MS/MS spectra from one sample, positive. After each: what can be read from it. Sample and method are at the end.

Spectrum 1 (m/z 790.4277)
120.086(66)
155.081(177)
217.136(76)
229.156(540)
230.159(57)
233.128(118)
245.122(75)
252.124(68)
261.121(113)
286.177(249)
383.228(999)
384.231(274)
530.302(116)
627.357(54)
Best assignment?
[M+H]+ of C41H55N7O9; a weak lead is CCC(C)C(NC(=O)C1CCCN1C(=O)CNC(=O)C1CCCN1C(=O)C(Cc1ccccc1)NC(=O)C1CCCN1C(=O)C(N)Cc1ccc(O)cc1)C(=O)O or something close to it. Estimated probability 0.66. RT 3.1 min.
Peaks: 155.081 C7H11N2O2+; 233.128 C13H17N2O2+
Candidates for C41H55N7O9 [M+H]+, with the chance of each: 66% CCC(C)C(NC(=O)C1CCCN1C(=O)CNC(=O)C1CCCN1C(=O)C(Cc1ccccc1)NC(=O)C1CCCN1C(=O)C(N)Cc1ccc(O)cc1)C(=O)O; 34% other

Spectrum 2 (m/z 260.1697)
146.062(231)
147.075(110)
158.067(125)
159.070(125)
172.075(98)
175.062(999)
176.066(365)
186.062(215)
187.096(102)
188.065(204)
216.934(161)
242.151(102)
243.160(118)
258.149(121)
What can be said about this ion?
Reads as calcium adduct ion (CaC15H26N+). This scan alone may not settle the call. Estimated probability 0.70. RT 3.1 min.

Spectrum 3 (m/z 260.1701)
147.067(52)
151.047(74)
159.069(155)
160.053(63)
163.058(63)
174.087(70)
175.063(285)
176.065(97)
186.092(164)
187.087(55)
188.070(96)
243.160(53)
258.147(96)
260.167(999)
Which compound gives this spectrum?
Reads as calcium adduct ion (CaC15H26N+). This scan alone may not settle the call. Estimated probability 0.69. RT 3.2 min.

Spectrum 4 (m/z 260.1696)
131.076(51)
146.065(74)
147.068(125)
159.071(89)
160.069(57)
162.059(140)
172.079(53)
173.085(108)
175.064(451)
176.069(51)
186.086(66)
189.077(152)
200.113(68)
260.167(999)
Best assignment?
Reads as calcium adduct ion (CaC15H26N+). This scan alone may not settle the call. Estimated probability 0.72. RT 3.2 min.

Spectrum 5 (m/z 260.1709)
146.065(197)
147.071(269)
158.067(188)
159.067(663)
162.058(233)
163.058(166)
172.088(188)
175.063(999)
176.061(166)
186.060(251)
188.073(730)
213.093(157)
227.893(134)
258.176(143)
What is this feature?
Reads as calcium adduct ion (CaC15H26N+). This scan alone may not settle the call. Estimated probability 0.67. RT 3.3 min.

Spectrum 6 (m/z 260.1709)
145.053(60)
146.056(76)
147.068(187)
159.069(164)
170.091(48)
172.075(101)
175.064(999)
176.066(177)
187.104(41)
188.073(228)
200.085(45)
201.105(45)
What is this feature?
Reads as calcium adduct ion (CaC15H26N+). This scan alone may not settle the call. Estimated probability 0.70. RT 3.3 min.

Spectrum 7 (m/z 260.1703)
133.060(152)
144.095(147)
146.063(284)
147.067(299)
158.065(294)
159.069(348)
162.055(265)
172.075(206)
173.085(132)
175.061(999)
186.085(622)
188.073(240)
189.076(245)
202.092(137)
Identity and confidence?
Reads as calcium adduct ion (CaC15H26N+). This scan alone may not settle the call. Estimated probability 0.68. RT 3.4 min.

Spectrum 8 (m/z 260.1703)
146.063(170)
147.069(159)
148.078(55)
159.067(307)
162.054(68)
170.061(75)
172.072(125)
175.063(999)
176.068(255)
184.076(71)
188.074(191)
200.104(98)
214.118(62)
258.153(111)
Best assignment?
Reads as calcium adduct ion (CaC15H26N+). Estimated probability 0.68. RT 3.5 min.

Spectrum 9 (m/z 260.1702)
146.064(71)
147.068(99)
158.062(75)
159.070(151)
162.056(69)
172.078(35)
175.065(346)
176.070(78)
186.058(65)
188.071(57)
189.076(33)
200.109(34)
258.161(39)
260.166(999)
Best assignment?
Reads as calcium adduct ion (CaC15H26N+). This scan alone may not settle the call. Estimated probability 0.71. RT 3.5 min.

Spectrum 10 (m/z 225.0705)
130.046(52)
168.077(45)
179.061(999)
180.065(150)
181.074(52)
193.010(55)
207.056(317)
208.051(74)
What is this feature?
Tentative composition C18H9+. Possibly formed in the source. Much of the strong signal is not assigned to this ion. RT 3.5 min.

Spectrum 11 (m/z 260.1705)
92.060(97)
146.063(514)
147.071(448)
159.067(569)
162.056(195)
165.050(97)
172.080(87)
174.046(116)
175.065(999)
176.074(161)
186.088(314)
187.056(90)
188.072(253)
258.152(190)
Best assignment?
Reads as calcium adduct ion (CaC15H26N+). This scan alone may not settle the call. Estimated probability 0.66. RT 3.5 min.

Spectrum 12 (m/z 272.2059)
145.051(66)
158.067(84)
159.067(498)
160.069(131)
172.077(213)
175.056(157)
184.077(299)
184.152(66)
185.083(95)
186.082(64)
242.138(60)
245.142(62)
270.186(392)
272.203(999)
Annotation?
Reads as calcium adduct ion (CaC14H32O2+). Estimated probability 0.51. RT 3.5 min.

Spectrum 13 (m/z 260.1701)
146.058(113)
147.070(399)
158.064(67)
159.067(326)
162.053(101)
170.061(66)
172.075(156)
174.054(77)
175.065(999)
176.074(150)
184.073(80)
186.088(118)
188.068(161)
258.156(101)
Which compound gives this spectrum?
Reads as calcium adduct ion (CaC15H26N+). This scan alone may not settle the call. Estimated probability 0.72. RT 3.6 min.

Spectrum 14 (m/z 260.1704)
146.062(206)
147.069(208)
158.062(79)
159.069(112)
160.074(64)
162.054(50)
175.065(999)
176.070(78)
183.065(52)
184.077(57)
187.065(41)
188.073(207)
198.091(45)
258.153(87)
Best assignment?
Reads as calcium adduct ion (CaC15H26N+). This scan alone may not settle the call. Estimated probability 0.71. RT 3.7 min.

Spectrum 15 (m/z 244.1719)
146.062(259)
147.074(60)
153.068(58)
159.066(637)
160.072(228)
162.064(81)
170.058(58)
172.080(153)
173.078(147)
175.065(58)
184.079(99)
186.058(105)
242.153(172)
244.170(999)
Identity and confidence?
Ion C16H22NO+, likely [M+H]+ of C16H21NO; structure open. RT 3.7 min.

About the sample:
Source: Pseudomonas aeruginosa
Instrument: microTOF LC
Study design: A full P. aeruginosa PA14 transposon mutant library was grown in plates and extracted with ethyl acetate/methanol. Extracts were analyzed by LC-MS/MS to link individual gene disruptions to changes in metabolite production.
Strain: PA14
Extract: ethyl acetate/methanol
Genotype: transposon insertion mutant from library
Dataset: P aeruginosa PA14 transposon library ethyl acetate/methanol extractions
